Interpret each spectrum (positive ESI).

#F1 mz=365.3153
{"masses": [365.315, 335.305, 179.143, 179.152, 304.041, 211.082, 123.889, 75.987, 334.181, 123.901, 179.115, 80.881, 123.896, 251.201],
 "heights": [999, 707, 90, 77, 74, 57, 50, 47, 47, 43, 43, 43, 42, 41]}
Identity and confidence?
Mass differences fit CH2O to 335.305. Tentative composition C22H41N2O2+. Confidence 0.55. Retention time: 15.6 min.

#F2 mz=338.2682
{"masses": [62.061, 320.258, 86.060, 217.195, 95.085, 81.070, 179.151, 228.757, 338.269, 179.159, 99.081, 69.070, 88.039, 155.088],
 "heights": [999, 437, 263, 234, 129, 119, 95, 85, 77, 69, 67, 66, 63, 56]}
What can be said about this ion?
Mass differences fit H2O to 320.258. Ion C20H36NO3+, likely [M+H]+ of C20H35NO3; structure open. Confidence 0.85. Retention time: 15.7 min.

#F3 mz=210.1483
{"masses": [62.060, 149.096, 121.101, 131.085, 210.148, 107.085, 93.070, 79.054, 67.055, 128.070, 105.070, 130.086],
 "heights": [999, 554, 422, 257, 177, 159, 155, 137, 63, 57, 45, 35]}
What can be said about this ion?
Main product ions: 149.096 C10H13O+, 121.101 C9H13+, 62.060 C2H8NO+. Tentatively the lipid NAE 10:3 (C12H19NO2, [M+H]+). Confidence 0.54. Retention time: 15.9 min.

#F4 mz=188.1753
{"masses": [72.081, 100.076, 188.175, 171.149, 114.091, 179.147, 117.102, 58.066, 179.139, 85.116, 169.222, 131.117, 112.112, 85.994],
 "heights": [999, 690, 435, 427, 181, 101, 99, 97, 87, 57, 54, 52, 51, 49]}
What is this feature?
Mass differences fit NH3 to 171.149. [M+H]+ of C9H21N3O; best candidate, uncertain: N1-Acetylspermidine, CC(=O)NCCCNCCCCN. Likely class: Carboximidic acids and derivatives. Confidence 0.51. Retention time: 15.8 min.
Ranked candidates for C9H21N3O [M+H]+: N1-Acetylspermidine, CC(=O)NCCCNCCCCN 51%; other 49%

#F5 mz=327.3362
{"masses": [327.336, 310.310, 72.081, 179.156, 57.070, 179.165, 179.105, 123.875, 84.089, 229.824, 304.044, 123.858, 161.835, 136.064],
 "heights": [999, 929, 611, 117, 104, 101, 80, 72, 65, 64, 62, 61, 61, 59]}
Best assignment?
Mass differences fit NH3 to 310.310. Peaks explained: 310.310 C20H40NO+, 72.081 C4H10N+, 57.070 C4H9+. Ion C20H43N2O+, likely [M+H]+ of C20H42N2O; structure open. Confidence 0.77. Retention time: 15.5 min.
Ranked candidates for C20H42N2O [M+H]+: N-(2-aminoethyl)octadecanamide, CCCCCCCCCCCCCCCCCC(=O)NCCN 8%; palmitoylputrescine, CCCCCCCCCCCCCCCC(=O)NCCCCN 5%; other 87%

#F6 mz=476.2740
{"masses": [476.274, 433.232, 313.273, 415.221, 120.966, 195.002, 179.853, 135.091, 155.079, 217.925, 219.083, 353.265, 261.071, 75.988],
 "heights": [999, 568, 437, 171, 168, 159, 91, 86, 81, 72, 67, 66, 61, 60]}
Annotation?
Tentatively the lipid LPE 16:0 (C21H44NO7P, [M+Na]+). Confidence 0.70. Retention time: 15.8 min.

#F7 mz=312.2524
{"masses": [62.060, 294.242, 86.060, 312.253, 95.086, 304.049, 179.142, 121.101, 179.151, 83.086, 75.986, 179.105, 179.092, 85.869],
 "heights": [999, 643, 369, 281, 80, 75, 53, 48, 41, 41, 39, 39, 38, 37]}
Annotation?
Mass differences fit H2O to 294.242. Peaks explained: 294.242 C18H32NO2+, 95.086 C7H11+, 86.060 C4H8NO+, 62.060 C2H8NO+. Tentatively the lipid NAE 16:2;O (C18H33NO3, [M+H]+). Confidence 0.58. Retention time: 15.2 min.

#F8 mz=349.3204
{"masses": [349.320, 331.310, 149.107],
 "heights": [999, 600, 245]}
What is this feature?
Mass differences fit H2O to 331.310. Ion C22H41N2O+, likely [M+H]+ of C22H40N2O; structure open. Confidence 0.87. Retention time: 15.8 min.

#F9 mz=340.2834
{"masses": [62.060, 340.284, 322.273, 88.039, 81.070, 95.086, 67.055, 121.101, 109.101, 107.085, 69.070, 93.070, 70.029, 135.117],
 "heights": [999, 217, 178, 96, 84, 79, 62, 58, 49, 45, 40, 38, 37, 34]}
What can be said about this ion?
Mass differences fit H2O to 322.273. Main product ions: 322.273 C20H36NO2+, 62.060 C2H8NO+. Tentatively the lipid NAE 18:1;O2 (C20H39NO4, [M+H-H2O]+). Confidence 0.61. Retention time: 15.4 min.

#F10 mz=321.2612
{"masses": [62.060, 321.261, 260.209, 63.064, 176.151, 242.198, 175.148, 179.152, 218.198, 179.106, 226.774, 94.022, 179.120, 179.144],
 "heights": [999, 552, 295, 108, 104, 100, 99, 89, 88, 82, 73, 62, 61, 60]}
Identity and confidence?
Tentatively the lipid NAE 18:4 (C20H33NO2, [M+H]+). What was isolated is the M+1 isotope of that ion. Confidence 0.56. Retention time: 15.2 min.

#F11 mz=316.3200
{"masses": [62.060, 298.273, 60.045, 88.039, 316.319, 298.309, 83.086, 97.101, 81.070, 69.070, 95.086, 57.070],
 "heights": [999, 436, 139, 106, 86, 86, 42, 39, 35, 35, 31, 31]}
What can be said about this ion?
Fragments: 298.309 C19H40NO+, 83.086 C6H11+, 62.060 C2H8NO+, 60.045 C2H6NO+. Ion C19H42NO2+, likely [M+H]+ of C19H41NO2; structure open. Confidence 0.74. Retention time: 15.8 min.
Ranked candidates for C19H41NO2 [M+H]+: 1-(2-hydroxyethylamino)heptadecan-1-ol, CCCCCCCCCCCCCCCCC(O)NCCO 18%; other 82%

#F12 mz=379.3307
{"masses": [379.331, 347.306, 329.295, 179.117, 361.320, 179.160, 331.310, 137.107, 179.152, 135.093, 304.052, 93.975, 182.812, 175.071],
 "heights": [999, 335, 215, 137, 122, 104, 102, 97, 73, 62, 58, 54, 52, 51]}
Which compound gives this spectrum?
Mass differences fit H2O to 361.320, CH4O to 347.306. Tentative composition C23H43N2O2+. Confidence 0.82. Retention time: 15.9 min.

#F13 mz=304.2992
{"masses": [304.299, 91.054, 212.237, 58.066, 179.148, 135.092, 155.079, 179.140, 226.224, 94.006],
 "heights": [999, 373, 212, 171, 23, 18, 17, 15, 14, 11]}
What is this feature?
[M]+ of C21H38N; a weak lead is Benzododecinium, CCCCCCCCCCCC[N+](C)(C)Cc1ccccc1 or something close to it. The call may need more than this one scan. Confidence 0.59. Retention time: 15.2 min.
Ranked candidates for C21H38N [M]+: Benzododecinium, CCCCCCCCCCCC[N+](C)(C)Cc1ccccc1 59%; other 41%

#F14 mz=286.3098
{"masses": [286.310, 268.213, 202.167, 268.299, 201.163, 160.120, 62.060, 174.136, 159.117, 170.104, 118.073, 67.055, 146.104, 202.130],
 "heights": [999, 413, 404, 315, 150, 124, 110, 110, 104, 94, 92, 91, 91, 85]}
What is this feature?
Mass differences fit H2O to 268.299. The ion is C18H40NO+. A better scan would help confirm this. Retention time: 15.9 min.

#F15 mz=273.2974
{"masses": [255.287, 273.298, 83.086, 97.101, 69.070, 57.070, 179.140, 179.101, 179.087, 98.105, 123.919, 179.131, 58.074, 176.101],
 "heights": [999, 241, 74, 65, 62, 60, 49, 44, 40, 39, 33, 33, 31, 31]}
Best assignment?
Mass differences fit H2O to 255.287. The ion is C17H38NO+. What was isolated is the M+1 isotope of that ion. Retention time: 15.2 min.

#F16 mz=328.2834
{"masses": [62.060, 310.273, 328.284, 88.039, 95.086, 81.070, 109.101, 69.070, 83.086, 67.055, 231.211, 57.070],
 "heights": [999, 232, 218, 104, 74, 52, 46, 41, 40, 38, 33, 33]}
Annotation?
Mass differences fit H2O to 310.273. Fragments: 310.273 C19H36NO2+, 88.039 C3H6NO2+, 62.060 C2H8NO+. Tentatively the lipid NAE 17:1;O (C19H37NO3, [M+H]+). Confidence 0.93. Retention time: 15.6 min.

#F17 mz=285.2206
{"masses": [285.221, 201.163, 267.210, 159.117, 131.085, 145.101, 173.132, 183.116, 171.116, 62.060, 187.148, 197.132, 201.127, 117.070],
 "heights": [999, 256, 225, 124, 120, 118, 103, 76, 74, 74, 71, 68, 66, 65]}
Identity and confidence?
Mass differences fit H2O to 267.210. Tentatively the lipid FA 20:5 (C20H30O2, [M+H-H2O]+). Confidence 0.67. Retention time: 15.9 min.

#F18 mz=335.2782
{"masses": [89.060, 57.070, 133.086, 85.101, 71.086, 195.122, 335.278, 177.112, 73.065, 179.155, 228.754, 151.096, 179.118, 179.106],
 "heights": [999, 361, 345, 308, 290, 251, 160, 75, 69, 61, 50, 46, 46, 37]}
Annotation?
Assigned ions: 85.101 C6H13+, 71.086 C5H11+, 57.070 C4H9+. [M+H]+ of C18H38O5; a weak lead is 2-[2-[2-(2-decoxyethoxy)ethoxy]ethoxy]ethanol, CCCCCCCCCCOCCOCCOCCOCCO or something close to it. Likely class: Organooxygen compounds. Confidence 0.69. Retention time: 15.5 min.
Ranked candidates for C18H38O5 [M+H]+: 2-[2-[2-(2-decoxyethoxy)ethoxy]ethoxy]ethanol, CCCCCCCCCCOCCOCCOCCOCCO 69%; other 31%

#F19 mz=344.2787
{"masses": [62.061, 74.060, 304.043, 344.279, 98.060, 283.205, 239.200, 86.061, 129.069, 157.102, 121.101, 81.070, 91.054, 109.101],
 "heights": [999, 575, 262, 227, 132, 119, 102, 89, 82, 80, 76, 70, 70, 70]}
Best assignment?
Tentative composition C19H38NO4+. Confidence 0.79. Retention time: 15.8 min.

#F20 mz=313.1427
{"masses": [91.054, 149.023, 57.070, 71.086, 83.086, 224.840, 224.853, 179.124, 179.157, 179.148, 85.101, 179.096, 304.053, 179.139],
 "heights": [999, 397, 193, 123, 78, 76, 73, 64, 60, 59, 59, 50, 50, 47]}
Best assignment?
Likely Benzyl butyl phthalate, CCCCOC(=O)c1ccccc1C(=O)OCc1ccccc1 or a close isomer (C19H20O4, [M+H]+). Likely class: Benzene and substituted derivatives. Confidence 0.89. Retention time: 15.8 min.
Ranked candidates for C19H20O4 [M+H]+: Benzyl butyl phthalate, CCCCOC(=O)c1ccccc1C(=O)OCc1ccccc1 89%; other 11%

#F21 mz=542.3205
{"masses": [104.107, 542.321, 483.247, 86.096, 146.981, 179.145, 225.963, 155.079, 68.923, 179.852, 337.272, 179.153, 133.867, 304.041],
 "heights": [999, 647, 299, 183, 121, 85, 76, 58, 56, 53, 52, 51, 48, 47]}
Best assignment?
Mass differences fit C3H9N to 483.247. Main product ions: 483.247 C23H41NaO7P+, 146.981 C2H5NaO4P+, 104.107 C5H14NO+, 86.096 C5H12N+. Ion C26H50NNaO7P+, likely [M+Na]+ of C26H50NO7P; structure open. Likely class: Glycerophospholipids. Confidence 0.95. Retention time: 15.4 min.

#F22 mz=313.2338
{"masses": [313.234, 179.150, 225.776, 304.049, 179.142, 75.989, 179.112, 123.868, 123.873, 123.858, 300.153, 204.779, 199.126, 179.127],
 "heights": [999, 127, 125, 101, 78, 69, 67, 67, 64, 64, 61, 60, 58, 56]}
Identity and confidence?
The ion is C16H34NaO4+. Another ion of the same compound would help confirm this. Retention time: 15.4 min.

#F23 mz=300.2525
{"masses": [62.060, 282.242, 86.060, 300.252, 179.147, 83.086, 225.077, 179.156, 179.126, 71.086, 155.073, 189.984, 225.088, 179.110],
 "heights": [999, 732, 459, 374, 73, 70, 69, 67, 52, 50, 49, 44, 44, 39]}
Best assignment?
Mass differences fit H2O to 282.242. Ion C17H34NO3+, likely [M+H]+ of C17H33NO3; structure open. Confidence 0.82. Retention time: 15.3 min.
Ranked candidates for C17H33NO3 [M+H]+: CCCCCCCCCCCCC(=O)CC(=O)NCCO (in silico) 6%; 2-[methyl(tetradecanoyl)amino]acetic acid, CCCCCCCCCCCCCC(=O)N(C)CC(=O)O 3%; CCCCC(=O)CCCCCCCCCC(=O)NCCO (in silico) 3%; other 88%

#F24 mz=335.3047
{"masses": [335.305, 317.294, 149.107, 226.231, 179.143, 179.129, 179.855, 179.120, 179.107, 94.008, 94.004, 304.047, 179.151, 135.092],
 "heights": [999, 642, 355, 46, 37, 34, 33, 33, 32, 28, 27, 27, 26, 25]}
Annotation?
Mass differences fit H2O to 317.294. Small ions: 149.107 C9H13N2+. Tentative formulas, best first: C21H39N2O+, score 0.92. The first would be C21H38N2O as [M+H]+. Retention time: 15.3 min.

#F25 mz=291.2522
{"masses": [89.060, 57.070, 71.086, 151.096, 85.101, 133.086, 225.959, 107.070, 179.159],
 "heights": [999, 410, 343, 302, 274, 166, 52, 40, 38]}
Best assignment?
[M+H]+ of C16H34O4; a weak lead is 2-[2-(2-decoxyethoxy)ethoxy]ethanol, CCCCCCCCCCOCCOCCOCCO or something close to it. Likely class: Organooxygen compounds. Confidence 0.53. Retention time: 15.4 min.
Ranked candidates for C16H34O4 [M+H]+: 2-[2-(2-decoxyethoxy)ethoxy]ethanol, CCCCCCCCCCOCCOCCOCCO 53%; 2-[2-(2-decan-2-yloxyethoxy)ethoxy]ethanol, CCCCCCCCC(C)OCCOCCOCCO 4%; other 43%

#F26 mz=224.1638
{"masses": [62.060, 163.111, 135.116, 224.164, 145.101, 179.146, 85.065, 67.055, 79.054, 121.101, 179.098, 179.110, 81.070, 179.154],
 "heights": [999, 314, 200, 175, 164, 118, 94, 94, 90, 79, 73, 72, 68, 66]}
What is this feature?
Tentatively the lipid NAE 11:3 (C13H21NO2, [M+H]+). Confidence 0.63. Retention time: 15.3 min.

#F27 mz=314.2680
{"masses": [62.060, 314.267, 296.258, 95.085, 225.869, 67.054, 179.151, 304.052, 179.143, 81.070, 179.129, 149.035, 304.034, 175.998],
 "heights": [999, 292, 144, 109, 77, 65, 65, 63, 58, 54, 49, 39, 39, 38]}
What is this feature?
Mass differences fit H2O to 296.258. Ion C18H36NO3+, likely [M+H]+ of C18H35NO3; structure open. A better scan would help confirm this. Confidence 0.90. Retention time: 15.4 min.
Ranked candidates for C18H35NO3 [M+H]+: CCCCCC(=O)CCCCCCCCCC(=O)NCCO (in silico) 12%; N-(2-hydroxyethyl)-2-oxohexadecanamide, CCCCCCCCCCCCCCC(=O)C(=O)NCCO 4%; other 84%

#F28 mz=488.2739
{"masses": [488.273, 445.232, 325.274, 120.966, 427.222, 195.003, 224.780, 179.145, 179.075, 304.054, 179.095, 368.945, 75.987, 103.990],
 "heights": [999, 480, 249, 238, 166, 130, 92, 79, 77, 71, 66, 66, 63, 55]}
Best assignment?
Probably LPE 17:1, C22H44NO7P, as [M+Na]+. Confidence 0.84. Retention time: 15.5 min.

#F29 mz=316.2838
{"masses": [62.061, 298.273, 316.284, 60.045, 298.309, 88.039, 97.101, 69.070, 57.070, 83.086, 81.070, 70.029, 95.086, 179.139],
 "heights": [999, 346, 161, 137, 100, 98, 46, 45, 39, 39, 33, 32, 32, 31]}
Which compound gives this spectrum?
Mass differences fit H2O to 298.273. Fragments: 298.273 C18H36NO2+, 62.061 C2H8NO+, 60.045 C2H6NO+. Ion C18H38NO3+, likely [M+H]+ of C18H37NO3; structure open. Confidence 0.71. Retention time: 15.8 min.

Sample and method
Sample: method: positive ionization, MS/MS, C18 HPLC-HRMS; run type: pooled QC
Title: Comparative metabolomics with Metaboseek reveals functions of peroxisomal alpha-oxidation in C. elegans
